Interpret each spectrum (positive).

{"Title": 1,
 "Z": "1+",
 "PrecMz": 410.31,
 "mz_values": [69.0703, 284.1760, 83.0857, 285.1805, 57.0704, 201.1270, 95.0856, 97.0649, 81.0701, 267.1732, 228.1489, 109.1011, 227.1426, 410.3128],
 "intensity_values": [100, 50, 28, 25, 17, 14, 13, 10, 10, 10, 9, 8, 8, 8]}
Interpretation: By mass alone: 83.0857 C6H11+, 69.0703 C5H9+, 57.0704 C4H9+. No formula scored well. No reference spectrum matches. RT 460 s.

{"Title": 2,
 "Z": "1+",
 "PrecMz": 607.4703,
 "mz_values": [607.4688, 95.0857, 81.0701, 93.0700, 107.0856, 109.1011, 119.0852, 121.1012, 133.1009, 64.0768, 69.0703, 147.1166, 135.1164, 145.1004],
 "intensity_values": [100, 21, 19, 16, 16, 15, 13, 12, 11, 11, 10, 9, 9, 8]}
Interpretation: By mass alone: 69.0703 C5H9+. No formula scored well. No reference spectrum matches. RT 462 s.

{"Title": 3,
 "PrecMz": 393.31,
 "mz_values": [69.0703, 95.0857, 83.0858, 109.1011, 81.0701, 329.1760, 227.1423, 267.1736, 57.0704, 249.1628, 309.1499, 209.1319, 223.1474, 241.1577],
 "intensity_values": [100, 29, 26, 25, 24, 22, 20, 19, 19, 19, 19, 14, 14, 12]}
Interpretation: By mass alone: 83.0858 C6H11+, 69.0703 C5H9+, 57.0704 C4H9+. No formula scored well. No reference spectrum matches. RT 465 s.

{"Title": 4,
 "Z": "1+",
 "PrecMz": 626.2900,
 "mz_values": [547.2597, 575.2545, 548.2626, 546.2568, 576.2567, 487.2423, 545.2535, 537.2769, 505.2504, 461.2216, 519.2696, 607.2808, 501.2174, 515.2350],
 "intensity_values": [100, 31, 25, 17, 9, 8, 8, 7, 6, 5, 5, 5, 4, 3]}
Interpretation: No formula scored well. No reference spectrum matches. RT 474 s.

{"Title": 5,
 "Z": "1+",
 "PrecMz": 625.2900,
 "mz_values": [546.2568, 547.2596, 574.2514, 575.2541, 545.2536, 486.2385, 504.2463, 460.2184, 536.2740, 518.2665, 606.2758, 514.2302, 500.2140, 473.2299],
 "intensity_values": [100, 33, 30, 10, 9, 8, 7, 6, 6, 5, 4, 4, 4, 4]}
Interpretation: No formula scored well. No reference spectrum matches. RT 475 s.

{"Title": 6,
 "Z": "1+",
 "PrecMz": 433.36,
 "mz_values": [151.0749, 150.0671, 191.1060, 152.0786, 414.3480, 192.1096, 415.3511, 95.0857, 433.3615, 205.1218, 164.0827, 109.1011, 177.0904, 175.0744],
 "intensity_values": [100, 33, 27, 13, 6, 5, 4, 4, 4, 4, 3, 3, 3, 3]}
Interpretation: No formula scored well. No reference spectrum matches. RT 477 s.

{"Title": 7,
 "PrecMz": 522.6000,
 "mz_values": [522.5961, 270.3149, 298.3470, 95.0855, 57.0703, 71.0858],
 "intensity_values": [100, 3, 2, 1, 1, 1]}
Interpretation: By mass alone: 71.0858 C5H11+, 57.0703 C4H9+. No formula scored well. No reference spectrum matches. RT 482 s.

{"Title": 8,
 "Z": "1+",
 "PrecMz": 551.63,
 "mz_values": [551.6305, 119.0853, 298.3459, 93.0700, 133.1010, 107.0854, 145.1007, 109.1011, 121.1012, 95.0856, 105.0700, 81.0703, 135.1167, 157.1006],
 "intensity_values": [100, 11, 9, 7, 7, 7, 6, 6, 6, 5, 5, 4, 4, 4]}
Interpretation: No formula scored well. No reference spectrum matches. RT 486 s.

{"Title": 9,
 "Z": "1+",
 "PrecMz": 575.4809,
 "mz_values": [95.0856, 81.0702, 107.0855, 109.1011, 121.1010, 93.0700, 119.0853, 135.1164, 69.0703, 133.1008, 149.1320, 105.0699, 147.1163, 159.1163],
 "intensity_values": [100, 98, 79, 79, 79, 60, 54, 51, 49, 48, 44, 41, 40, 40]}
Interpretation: By mass alone: 69.0703 C5H9+. No formula scored well. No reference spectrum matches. RT 492 s.

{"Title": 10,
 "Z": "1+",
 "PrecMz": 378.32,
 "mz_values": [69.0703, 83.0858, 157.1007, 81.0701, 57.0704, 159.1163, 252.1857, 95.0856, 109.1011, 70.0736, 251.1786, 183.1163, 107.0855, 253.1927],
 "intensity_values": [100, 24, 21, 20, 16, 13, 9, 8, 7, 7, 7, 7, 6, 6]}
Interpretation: By mass alone: 83.0858 C6H11+, 69.0703 C5H9+, 57.0704 C4H9+. No formula scored well. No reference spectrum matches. RT 492 s.

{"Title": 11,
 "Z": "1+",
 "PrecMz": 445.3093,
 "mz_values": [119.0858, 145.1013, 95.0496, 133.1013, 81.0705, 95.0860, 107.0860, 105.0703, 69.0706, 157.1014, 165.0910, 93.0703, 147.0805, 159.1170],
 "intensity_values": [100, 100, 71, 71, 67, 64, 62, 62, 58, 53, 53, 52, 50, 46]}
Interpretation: By mass alone: 81.0705 C6H9+, 69.0706 C5H9+. No formula scored well. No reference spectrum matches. RT 497 s.

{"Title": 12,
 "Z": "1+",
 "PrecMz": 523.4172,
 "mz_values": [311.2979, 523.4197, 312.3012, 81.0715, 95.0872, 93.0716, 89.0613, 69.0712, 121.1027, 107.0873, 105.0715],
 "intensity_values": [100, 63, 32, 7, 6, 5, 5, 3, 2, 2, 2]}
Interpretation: By mass alone: 95.0872 C7H11+, 81.0715 C6H9+. No formula scored well. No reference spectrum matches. RT 502 s.

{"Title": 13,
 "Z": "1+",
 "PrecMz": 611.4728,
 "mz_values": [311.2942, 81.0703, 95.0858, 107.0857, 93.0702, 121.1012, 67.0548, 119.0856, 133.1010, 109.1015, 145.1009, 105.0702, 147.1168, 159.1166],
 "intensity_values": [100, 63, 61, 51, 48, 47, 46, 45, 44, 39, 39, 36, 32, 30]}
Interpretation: By mass alone: 81.0703 C6H9+, 67.0548 C5H7+. No formula scored well. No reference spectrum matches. RT 502 s.

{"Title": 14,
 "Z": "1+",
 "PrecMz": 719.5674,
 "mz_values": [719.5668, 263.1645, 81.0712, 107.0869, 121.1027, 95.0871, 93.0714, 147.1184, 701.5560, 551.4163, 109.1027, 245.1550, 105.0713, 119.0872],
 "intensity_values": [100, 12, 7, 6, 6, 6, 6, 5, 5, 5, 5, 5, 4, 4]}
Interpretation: By mass alone: 109.1027 C8H13+, 107.0869 C8H11+, 95.0871 C7H11+, 93.0714 C7H9+, 81.0712 C6H9+. No formula scored well. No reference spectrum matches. RT 506 s.

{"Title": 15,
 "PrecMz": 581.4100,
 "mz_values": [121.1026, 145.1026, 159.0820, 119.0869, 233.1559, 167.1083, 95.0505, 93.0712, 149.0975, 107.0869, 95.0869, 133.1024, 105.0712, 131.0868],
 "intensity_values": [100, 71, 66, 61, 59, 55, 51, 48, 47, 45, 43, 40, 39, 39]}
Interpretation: By mass alone: 107.0869 C8H11+, 95.0869 C7H11+, 93.0712 C7H9+. No formula scored well. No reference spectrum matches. RT 506 s.

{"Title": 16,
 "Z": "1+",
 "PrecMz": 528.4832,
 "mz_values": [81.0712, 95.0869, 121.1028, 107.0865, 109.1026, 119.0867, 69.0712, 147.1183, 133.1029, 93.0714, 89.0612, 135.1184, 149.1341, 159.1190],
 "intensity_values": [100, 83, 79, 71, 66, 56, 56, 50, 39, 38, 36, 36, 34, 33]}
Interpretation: By mass alone: 149.1341 C11H17+, 109.1026 C8H13+, 107.0865 C8H11+, 95.0869 C7H11+, 93.0714 C7H9+, 89.0612 C4H9O2+, 81.0712 C6H9+, 69.0712 C5H9+. Often a marker: 89.0612 (polyethylene glycol unit); isomers are possible. No formula scored well. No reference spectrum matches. RT 508 s.

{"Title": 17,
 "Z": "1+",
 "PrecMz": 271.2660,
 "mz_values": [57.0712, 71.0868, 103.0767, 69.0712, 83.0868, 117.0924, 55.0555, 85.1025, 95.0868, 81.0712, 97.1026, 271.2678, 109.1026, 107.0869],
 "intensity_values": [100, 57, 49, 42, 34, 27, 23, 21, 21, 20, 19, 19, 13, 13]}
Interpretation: By mass alone: 97.1026 C7H13+, 85.1025 C6H13+, 83.0868 C6H11+, 71.0868 C5H11+, 69.0712 C5H9+, 57.0712 C4H9+, 55.0555 C4H7+. No formula scored well. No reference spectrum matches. RT 510 s.

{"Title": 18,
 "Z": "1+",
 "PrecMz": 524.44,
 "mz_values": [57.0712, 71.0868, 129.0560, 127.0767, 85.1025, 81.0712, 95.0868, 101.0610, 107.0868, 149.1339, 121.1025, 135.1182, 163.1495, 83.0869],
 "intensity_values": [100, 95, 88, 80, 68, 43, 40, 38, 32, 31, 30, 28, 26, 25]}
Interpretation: By mass alone: 163.1495 C12H19+, 149.1339 C11H17+, 107.0868 C8H11+, 95.0868 C7H11+, 85.1025 C6H13+, 83.0869 C6H11+, 81.0712 C6H9+, 71.0868 C5H11+, 57.0712 C4H9+. No formula scored well. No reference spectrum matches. RT 511 s.

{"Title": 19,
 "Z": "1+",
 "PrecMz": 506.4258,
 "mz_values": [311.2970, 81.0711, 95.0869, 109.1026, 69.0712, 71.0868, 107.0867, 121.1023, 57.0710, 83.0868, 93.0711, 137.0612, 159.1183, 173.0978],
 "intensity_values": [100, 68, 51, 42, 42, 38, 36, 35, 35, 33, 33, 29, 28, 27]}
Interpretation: By mass alone: 109.1026 C8H13+, 107.0867 C8H11+, 95.0869 C7H11+, 93.0711 C7H9+, 83.0868 C6H11+, 81.0711 C6H9+, 71.0868 C5H11+, 69.0712 C5H9+, 57.0710 C4H9+. No formula scored well. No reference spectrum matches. RT 511 s.

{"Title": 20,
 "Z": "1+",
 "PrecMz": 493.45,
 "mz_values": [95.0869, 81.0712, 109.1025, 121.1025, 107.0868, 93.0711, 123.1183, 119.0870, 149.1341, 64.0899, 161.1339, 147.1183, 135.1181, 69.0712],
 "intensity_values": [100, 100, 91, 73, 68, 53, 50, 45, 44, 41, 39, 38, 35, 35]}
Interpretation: By mass alone: 149.1341 C11H17+, 109.1025 C8H13+, 107.0868 C8H11+, 95.0869 C7H11+, 93.0711 C7H9+, 81.0712 C6H9+, 69.0712 C5H9+. No formula scored well. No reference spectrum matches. RT 514 s.

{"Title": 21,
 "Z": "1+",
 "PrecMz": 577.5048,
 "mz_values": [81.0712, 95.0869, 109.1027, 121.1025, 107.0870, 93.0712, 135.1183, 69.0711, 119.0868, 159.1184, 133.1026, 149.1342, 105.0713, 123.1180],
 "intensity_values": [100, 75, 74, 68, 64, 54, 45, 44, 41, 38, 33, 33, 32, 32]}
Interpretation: By mass alone: 149.1342 C11H17+, 109.1027 C8H13+, 107.0870 C8H11+, 95.0869 C7H11+, 93.0712 C7H9+, 81.0712 C6H9+, 69.0711 C5H9+. No formula scored well. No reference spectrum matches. RT 515 s.

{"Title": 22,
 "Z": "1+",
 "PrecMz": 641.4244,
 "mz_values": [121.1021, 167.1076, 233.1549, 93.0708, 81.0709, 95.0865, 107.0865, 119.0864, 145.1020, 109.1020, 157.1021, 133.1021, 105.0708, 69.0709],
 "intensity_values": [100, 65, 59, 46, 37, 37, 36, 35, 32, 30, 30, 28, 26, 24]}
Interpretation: By mass alone: 157.1021 C12H13+, 119.0864 C9H11+, 109.1020 C8H13+, 107.0865 C8H11+, 95.0865 C7H11+, 93.0708 C7H9+, 81.0709 C6H9+, 69.0709 C5H9+. No formula scored well. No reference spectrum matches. RT 517 s.

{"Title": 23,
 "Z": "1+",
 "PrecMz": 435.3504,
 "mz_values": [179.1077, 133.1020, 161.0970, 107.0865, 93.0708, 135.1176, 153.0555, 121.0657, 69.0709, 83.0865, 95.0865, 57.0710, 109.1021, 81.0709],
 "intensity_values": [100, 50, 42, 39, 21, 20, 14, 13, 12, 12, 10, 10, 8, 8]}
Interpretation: By mass alone: 109.1021 C8H13+, 107.0865 C8H11+, 95.0865 C7H11+, 93.0708 C7H9+, 83.0865 C6H11+, 81.0709 C6H9+, 69.0709 C5H9+, 57.0710 C4H9+. No formula scored well. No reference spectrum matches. RT 518 s.

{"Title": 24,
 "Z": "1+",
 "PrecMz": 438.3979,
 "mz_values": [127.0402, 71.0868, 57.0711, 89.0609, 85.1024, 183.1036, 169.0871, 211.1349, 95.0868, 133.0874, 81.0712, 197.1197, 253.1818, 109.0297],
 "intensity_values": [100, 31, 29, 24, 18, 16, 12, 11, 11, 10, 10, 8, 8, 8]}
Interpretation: By mass alone: 95.0868 C7H11+, 89.0609 C4H9O2+, 85.1024 C6H13+, 81.0712 C6H9+, 71.0868 C5H11+, 57.0711 C4H9+. Often a marker: 89.0609 (polyethylene glycol unit); isomers are possible. No formula scored well. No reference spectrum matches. RT 523 s.

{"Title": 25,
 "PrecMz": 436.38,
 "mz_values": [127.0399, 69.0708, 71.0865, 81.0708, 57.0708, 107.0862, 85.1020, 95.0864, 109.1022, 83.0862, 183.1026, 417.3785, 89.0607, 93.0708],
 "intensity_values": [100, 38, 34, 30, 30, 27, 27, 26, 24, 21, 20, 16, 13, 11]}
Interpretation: By mass alone: 109.1022 C8H13+, 107.0862 C8H11+, 95.0864 C7H11+, 93.0708 C7H9+, 89.0607 C4H9O2+, 85.1020 C6H13+, 83.0862 C6H11+, 81.0708 C6H9+, 71.0865 C5H11+, 69.0708 C5H9+, 57.0708 C4H9+. No formula scored well. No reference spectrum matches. RT 523 s.

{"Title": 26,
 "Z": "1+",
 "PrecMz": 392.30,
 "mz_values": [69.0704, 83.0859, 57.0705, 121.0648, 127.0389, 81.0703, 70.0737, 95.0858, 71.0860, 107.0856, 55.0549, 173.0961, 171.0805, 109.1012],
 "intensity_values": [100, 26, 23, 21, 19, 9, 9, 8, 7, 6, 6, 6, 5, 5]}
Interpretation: By mass alone: 83.0859 C6H11+, 81.0703 C6H9+, 71.0860 C5H11+, 69.0704 C5H9+, 57.0705 C4H9+, 55.0549 C4H7+. No formula scored well. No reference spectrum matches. RT 526 s.

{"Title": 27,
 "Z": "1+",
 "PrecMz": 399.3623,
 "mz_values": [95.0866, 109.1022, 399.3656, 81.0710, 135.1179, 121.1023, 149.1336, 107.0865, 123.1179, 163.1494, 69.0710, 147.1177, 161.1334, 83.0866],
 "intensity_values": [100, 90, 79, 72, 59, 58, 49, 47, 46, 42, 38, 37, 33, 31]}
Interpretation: By mass alone: 163.1494 C12H19+, 161.1334 C12H17+, 149.1336 C11H17+, 109.1022 C8H13+, 107.0865 C8H11+, 95.0866 C7H11+, 83.0866 C6H11+, 81.0710 C6H9+, 69.0710 C5H9+. No formula scored well. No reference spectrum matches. RT 530 s.

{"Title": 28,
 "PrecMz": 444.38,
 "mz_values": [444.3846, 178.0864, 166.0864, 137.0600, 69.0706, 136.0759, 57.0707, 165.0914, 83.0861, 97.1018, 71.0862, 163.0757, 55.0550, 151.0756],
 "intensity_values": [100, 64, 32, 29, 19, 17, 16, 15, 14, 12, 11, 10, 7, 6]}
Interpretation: By mass alone: 97.1018 C7H13+, 83.0861 C6H11+, 71.0862 C5H11+, 69.0706 C5H9+, 57.0707 C4H9+, 55.0550 C4H7+. No formula scored well. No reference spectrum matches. RT 546 s.

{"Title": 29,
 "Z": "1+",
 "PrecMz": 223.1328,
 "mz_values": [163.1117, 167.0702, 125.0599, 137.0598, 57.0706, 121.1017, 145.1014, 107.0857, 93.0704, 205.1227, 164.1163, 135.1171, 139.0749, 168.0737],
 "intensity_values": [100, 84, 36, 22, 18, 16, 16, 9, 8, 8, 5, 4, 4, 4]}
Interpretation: By mass alone: 93.0704 C7H9+, 57.0706 C4H9+. No formula scored well. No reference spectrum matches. RT 557 s.

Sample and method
Organism or sample type: Euphorbiaceae
Acquired on: Q-Exactive Plus
Preparation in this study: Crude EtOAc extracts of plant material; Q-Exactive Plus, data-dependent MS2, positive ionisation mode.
Material: plant crude extract
Setting: New Caledonia
Extract: ethyl acetate
Method: Q-Exactive Plus, ddMS2, positive mode
Title: New Caledonian Euphorbiaceae part1
